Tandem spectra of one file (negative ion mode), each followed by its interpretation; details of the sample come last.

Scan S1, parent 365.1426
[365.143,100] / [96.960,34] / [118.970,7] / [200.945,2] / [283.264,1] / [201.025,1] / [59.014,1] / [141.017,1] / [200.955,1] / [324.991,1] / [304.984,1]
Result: Candidate ion formulas, none certain: C19H25O5S-, score 0.16.

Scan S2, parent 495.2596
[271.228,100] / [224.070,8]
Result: Candidate ion formulas, none certain: C26H39O9-, score 0.83. If right, neutral C26H40O9, [M-H]-.

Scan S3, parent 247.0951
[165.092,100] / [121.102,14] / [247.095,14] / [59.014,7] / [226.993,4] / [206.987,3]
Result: No confident match or formula.

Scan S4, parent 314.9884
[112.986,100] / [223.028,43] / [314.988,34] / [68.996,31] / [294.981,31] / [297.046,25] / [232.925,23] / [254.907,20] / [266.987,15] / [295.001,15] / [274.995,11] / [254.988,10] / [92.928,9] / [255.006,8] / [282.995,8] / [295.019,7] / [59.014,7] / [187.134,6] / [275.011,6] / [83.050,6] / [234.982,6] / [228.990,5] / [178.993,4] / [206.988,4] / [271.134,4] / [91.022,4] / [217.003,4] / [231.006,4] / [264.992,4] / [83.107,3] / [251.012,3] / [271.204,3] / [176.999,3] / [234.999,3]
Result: Not annotated.

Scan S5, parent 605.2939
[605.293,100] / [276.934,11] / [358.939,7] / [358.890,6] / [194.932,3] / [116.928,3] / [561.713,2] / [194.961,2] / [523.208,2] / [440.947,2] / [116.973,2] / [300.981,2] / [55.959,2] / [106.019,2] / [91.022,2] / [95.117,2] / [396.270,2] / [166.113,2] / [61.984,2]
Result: Ion formula C30H46NaO11-; adduct and structure open. This ion alone may not settle the call.

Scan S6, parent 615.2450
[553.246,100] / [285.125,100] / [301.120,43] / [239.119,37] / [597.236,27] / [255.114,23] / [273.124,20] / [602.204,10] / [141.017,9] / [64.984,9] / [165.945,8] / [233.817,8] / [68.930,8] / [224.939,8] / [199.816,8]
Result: Tentative composition C33H35N4O8-. Estimated probability 0.71.
Annotated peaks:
  239.119 C15H15N2O-
  255.114 C15H15N2O2-
  273.124 C15H17N2O3-
  285.125 C16H17N2O3-
  301.120 C16H17N2O4-
  553.246 C32H33N4O5-
  597.236 C33H33N4O7-

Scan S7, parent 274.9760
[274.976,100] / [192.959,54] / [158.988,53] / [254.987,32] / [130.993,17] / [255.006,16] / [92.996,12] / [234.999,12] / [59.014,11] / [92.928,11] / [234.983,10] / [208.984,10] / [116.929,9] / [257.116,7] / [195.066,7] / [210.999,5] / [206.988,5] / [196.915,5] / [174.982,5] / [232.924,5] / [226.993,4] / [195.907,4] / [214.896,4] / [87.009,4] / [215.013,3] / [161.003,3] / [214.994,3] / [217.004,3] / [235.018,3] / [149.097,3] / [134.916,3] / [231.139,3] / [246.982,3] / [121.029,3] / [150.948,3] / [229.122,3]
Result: Unknown.

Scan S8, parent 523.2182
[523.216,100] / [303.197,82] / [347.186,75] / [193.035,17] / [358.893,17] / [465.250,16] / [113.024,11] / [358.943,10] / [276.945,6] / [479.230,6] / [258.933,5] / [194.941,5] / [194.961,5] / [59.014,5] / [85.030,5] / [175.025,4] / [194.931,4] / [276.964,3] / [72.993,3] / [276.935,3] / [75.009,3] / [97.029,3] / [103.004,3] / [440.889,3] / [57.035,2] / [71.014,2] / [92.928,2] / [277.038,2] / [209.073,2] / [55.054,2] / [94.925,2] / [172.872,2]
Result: C26H35O11-; most likely C26H36O11 as [M-H]-. No structure assigned. Estimated probability 0.85.
Annotated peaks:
  59.014 C2H3O2-
  85.030 C4H5O2-
  113.024 C5H5O3-
  175.025 C6H7O6-
  193.035 C6H9O7-
  303.197 C19H27O3-
  347.186 C20H27O5-
  479.230 C25H35O9-
  523.216 C26H35O11- precursor
